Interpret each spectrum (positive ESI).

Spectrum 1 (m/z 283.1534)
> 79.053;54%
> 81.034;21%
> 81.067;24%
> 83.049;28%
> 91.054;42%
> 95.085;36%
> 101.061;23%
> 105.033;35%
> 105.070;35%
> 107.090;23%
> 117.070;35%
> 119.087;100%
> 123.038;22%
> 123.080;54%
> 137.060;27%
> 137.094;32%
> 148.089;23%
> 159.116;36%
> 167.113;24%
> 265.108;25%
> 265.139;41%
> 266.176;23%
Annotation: The ion is C15H23O5+. RT 2.4 min.

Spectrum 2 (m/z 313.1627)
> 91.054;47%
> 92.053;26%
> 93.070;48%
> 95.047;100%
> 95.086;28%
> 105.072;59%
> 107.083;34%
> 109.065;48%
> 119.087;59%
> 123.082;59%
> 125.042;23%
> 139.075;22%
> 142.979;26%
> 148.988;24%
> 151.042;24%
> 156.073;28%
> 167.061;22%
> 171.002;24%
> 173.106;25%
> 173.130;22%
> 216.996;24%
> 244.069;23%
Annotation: Ion formula probably C16H25O6+. A better scan would help confirm this. Much of the strong signal is not assigned to this ion. RT 2.4 min.

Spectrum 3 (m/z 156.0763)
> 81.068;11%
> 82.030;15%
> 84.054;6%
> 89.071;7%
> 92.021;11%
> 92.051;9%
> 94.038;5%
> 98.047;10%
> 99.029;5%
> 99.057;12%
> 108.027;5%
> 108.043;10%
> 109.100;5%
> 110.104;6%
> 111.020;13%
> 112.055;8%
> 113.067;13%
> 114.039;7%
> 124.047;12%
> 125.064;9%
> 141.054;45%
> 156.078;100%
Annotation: The ion is C6H10N3O2+. A better scan would help confirm this. RT 2.4 min.

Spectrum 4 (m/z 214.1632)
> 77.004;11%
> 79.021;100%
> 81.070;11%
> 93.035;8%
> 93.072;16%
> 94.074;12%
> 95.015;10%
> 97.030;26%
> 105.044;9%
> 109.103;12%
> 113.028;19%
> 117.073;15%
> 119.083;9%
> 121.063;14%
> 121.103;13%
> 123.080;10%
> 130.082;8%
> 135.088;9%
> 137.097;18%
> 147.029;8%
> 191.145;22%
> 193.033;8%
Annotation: Small ions: 81.070 C6H9+. RT 2.5 min.

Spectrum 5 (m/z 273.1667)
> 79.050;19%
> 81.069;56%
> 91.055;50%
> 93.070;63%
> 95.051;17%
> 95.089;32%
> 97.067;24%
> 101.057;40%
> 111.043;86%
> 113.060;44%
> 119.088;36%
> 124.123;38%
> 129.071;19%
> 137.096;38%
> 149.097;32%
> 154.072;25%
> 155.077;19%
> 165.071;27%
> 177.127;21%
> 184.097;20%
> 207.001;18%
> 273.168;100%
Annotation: Small ions: 93.070 C7H9+, 91.055 C7H7+, 81.069 C6H9+. Often a marker: 91.055 (benzyl or tropylium); isomers are possible. RT 2.4 min.

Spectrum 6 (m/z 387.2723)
> 79.053;61% = C6H7+
> 81.070;27% = C6H9+
> 85.027;42%
> 86.033;16%
> 95.046;22% = C4H8NaO+
> 95.088;23%
> 97.063;28% = C4H10NaO+
> 98.062;18%
> 106.141;19%
> 108.090;16%
> 109.064;25% = C7H9O+
> 109.100;22% = C8H13+
> 121.099;29%
> 123.058;18%
> 123.079;100% = C8H11O+
> 124.084;18%
> 137.094;22% = C7H14NaO+
> 147.115;16% = C11H15+
> 171.012;30%
> 171.117;31% = C13H15+
> 179.105;16%
> 233.085;19%
Annotation: The ion is C20H36N4NaO2+. A better scan would help confirm this. Estimated probability 0.94. RT 2.5 min.

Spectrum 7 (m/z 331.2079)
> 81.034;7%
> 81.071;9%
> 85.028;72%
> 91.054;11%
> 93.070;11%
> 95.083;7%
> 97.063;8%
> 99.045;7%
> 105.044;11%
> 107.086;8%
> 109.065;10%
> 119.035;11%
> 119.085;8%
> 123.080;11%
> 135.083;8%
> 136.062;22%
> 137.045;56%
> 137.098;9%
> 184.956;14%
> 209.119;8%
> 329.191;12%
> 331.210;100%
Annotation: Small ions: 119.085 C9H11+, 109.065 C7H9O+, 107.086 C8H11+, 105.044 C6H5N2+, 99.045 C5H7O2+, 93.070 C7H9+, 91.054 C7H7+, 85.028 C4H5O2+, 81.071 C6H9+, 81.034 C5H5O+. Often a marker: 91.054 (benzyl or tropylium); isomers are possible. RT 2.4 min.

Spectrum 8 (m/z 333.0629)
> 91.055;11%
> 93.067;17%
> 105.073;8%
> 109.064;13% = C7H9O+
> 110.035;11% = C4H4N3O+
> 115.078;13%
> 117.071;8%
> 119.085;9% = C9H11+
> 121.101;12% = C9H13+
> 123.079;11%
> 124.063;9%
> 133.095;9%
> 137.045;100% = C5H5N4O+ (C7H9NaO3S lost)
> 137.094;7%
> 166.945;14%
> 180.112;11% = C9H14N3O+ (C3NNaO3S lost)
> 202.968;31%
> 203.121;8%
> 205.084;10% = C10H11N3O2+•
> 207.125;10%
> 212.951;21%
> 257.172;8%
Annotation: [M+Na]+ of C12H14N4O4S, probably Sulfadimethoxine, COc1cc(NS(=O)(=O)c2ccc(N)cc2)nc(OC)n1. Class: Benzene and substituted derivatives. Another ion of the same compound would help confirm this. Estimated probability 0.74. RT 2.5 min.

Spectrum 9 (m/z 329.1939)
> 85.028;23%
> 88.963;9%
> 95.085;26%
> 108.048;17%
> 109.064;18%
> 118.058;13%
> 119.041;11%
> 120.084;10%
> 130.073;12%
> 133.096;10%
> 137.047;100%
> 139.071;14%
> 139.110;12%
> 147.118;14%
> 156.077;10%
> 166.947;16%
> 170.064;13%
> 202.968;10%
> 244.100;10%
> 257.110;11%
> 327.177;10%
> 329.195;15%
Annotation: Small ions: 95.085 C7H11+, 85.028 C4H5O2+. RT 2.4 min.

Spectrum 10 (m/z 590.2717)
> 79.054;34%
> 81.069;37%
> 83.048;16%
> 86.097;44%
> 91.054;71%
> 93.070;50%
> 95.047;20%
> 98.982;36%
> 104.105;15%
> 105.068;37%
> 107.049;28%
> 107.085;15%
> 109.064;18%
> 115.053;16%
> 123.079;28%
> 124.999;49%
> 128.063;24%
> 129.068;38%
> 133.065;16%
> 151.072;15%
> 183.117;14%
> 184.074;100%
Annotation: Small ions: 115.053 C9H7+, 107.085 C8H11+, 93.070 C7H9+, 91.054 C7H7+, 86.097 C5H12N+, 79.054 C6H7+. Often a marker: 91.054 (benzyl or tropylium); isomers are possible. RT 2.5 min.

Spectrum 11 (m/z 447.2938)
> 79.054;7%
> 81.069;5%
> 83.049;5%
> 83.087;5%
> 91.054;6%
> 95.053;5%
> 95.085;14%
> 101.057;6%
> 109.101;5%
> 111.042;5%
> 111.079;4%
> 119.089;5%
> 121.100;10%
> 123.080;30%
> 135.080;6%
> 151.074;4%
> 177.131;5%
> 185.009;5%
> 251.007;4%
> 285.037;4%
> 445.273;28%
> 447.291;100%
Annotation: Small ions: 135.080 C9H11O+, 121.100 C9H13+, 109.101 C8H13+, 95.085 C7H11+, 91.054 C7H7+, 79.054 C6H7+. Often a marker: 91.054 (benzyl or tropylium); isomers are possible. Formula candidates: C27H43O3S+ 0.08. RT 2.5 min.

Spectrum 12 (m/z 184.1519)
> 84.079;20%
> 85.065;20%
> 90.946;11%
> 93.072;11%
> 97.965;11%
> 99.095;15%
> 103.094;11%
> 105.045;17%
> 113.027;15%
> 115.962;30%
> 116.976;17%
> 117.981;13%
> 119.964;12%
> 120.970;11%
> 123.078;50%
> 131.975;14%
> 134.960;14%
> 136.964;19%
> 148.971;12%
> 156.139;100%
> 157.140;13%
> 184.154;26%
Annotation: Unknown. RT 2.5 min.

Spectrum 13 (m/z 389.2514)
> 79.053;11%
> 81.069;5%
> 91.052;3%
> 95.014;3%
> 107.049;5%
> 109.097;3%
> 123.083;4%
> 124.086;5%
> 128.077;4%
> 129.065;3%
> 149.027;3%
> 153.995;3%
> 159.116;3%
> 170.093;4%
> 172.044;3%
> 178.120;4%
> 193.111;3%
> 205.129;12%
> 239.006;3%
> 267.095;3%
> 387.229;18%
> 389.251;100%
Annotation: Small ions: 159.116 C12H15+, 129.065 C5H9N2O2+, 124.086 C6H10N3+, 79.053 C6H7+. RT 2.4 min.

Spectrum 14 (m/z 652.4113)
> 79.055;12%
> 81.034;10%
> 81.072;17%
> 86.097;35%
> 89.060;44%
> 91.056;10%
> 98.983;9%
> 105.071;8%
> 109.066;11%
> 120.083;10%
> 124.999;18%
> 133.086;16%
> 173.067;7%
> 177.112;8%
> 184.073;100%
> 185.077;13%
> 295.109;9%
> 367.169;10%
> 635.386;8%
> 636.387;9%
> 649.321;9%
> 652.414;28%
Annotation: Small ions: 89.060 C4H9O2+, 86.097 C5H12N+, 79.055 C6H7+. Often a marker: 89.060 (polyethylene glycol unit); isomers are possible. RT 2.3 min.

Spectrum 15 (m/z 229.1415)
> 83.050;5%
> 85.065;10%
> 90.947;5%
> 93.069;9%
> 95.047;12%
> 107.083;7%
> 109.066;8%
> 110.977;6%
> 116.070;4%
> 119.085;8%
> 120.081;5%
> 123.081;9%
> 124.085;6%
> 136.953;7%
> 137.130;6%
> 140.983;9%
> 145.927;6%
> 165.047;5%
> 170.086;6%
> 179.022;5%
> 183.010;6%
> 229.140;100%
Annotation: Small ions: 120.081 C8H10N+. Often a marker: 120.081 (phenylalanine immonium); isomers are possible. RT 2.4 min.

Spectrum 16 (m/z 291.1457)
> 79.054;11% = C6H7+
> 81.070;9% = C6H9+
> 91.053;6% = C7H7+
> 94.042;4%
> 95.084;3%
> 99.043;7% = C5H7O2+ (C9H12N4O lost)
> 110.034;16% = C4H4N3O+ (C10H15NO2 lost)
> 119.037;10%
> 121.101;7% = C9H13+ (C5H6N4O3 lost)
> 123.083;5%
> 124.999;4%
> 136.059;7%
> 137.046;100% = C5H5N4O+ (C9H14O2 lost)
> 139.014;3%
> 155.987;4%
> 159.113;3%
> 163.127;3%
> 175.111;3%
> 215.151;3%
> 218.105;3%
> 273.140;3%
> 291.146;12% = C14H19N4O3+ precursor
Annotation: Ion C14H19N4O3+, likely [M+H]+ of C14H18N4O3; structure open. A better scan would help confirm this. Estimated probability 0.79. RT 2.4 min.

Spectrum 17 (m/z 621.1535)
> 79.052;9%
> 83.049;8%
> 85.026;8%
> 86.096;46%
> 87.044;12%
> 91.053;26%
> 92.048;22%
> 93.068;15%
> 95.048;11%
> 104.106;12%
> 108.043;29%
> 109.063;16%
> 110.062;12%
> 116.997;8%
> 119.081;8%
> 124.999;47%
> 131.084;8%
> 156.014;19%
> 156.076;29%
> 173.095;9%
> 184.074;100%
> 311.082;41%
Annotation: Small ions: 119.081 C4H11N2O2+, 104.106 C5H14NO+, 87.044 C4H7O2+, 86.096 C5H12N+. RT 2.5 min.

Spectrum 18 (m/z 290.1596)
> 79.055;6%
> 83.054;5%
> 85.067;5%
> 97.061;6%
> 110.035;11%
> 111.045;5%
> 111.076;5%
> 115.076;4%
> 119.036;6%
> 121.101;12% = C9H13+ (C4H11NO6 lost)
> 123.079;11%
> 124.082;4%
> 129.074;3%
> 133.075;5%
> 136.061;6% = C4H10NO4+ (C9H14O2 lost)
> 137.045;100% = C4H9O5+ (C9H15NO lost)
> 139.012;4%
> 139.111;6% = C9H15O+ (C4H9NO5 lost)
> 145.099;5%
> 147.080;4% = C10H11O+ (C3H13NO5 lost)
> 235.094;4%
> 273.140;5%
Annotation: Ion formula probably C13H24NO6+. A better scan would help confirm this. Estimated probability 0.79. RT 2.3 min.

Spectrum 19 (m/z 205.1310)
> 81.065;8%
> 105.042;9% = C4H6N2Na+ (C6H12O lost)
> 106.049;11%
> 107.052;9%
> 123.079;14% = C8H11O+ (C2H7N2Na lost)
> 130.979;5%
> 131.083;12%
> 144.094;6%
> 145.100;3%
> 173.920;5%
> 176.102;6%
> 177.052;5%
> 178.120;31% = C9H17NNaO+ (HCN lost)
> 179.069;6%
> 179.124;12%
> 196.128;7%
> 205.130;100% = C10H18N2NaO+ precursor
Annotation: Ion formula probably C10H18N2NaO+. The call may need more than this one scan. Estimated probability 0.69. RT 2.5 min.

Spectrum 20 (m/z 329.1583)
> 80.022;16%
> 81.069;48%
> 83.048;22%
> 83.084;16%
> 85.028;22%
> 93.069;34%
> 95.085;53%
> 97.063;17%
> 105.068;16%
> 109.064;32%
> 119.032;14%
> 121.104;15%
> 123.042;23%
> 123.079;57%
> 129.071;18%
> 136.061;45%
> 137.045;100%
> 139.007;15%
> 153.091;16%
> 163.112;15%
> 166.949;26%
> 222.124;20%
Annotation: Ion formula probably C16H25O7+. A better scan would help confirm this. RT 2.4 min.

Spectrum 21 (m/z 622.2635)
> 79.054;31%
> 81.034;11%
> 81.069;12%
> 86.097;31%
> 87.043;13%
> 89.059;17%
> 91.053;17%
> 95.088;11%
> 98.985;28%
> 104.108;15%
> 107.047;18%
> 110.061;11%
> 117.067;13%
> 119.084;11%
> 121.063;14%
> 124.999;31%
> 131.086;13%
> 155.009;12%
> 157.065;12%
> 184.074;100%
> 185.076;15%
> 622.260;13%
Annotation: Small ions: 131.086 C10H11+, 110.061 C6H8NO+, 89.059 C4H9O2+, 87.043 C4H7O2+, 81.069 C6H9+, 81.034 C5H5O+, 79.054 C6H7+. Often a marker: 89.059 (polyethylene glycol unit); isomers are possible. RT 2.4 min.

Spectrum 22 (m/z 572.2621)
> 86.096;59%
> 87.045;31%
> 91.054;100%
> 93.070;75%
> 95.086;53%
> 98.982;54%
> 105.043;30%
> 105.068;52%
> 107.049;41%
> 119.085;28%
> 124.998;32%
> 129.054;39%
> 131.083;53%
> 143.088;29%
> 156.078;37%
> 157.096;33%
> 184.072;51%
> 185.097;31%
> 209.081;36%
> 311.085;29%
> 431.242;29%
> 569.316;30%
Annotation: Mass differences fit C2H8NO4P to 431.242. Small ions: 119.085 C9H11+, 95.086 C7H11+, 93.070 C7H9+, 91.054 C7H7+, 87.045 C4H7O2+, 86.096 C5H12N+. Often a marker: 91.054 (benzyl or tropylium); isomers are possible. RT 2.4 min.

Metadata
Organism: Mus musculus
Acquired on: maXis
Health: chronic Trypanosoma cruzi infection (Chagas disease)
Material: heart tissue
Data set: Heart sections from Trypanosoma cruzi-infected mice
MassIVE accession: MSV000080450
